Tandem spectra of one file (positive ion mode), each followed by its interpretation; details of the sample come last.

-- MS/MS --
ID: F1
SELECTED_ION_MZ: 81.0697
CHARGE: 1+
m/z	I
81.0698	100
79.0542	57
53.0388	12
The ion is C6H9+. RT = 122 s

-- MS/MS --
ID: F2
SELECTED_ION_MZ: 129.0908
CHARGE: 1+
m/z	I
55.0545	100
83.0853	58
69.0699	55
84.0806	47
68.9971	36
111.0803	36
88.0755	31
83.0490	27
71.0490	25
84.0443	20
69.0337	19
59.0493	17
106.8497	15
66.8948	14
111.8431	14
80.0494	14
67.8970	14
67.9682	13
Neutral losses: H2O to 111.0803, CH2O2 to 83.0853, C2H6O to 83.0490, C2H4O2 to 69.0699. By mass alone: 111.0803 C7H11O+, 88.0755 C4H10NO+, 84.0806 C5H10N+, 84.0443 C4H6NO+, 83.0853 C6H11+, 83.0490 C5H7O+, 71.0490 C4H7O+, 69.0699 C5H9+, 69.0337 C4H5O+, 59.0493 C3H7O+, 55.0545 C4H7+. No confident formula. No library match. RT = 124 s

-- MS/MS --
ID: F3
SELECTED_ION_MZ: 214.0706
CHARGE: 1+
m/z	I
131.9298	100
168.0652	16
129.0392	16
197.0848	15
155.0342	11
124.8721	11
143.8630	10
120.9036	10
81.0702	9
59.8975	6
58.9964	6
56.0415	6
Ion formula probably C9H12NO5+. Much of the strong signal is not assigned to this ion. RT = 125 s

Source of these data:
The study covers: Bacteria, Fungi
MS platform: Q Exactive Plus
Sample metadata: material: wood shavings extract; extract: 50% methanol soak; method: reverse phase LC-MS/MS, Q Exactive Plus
Study: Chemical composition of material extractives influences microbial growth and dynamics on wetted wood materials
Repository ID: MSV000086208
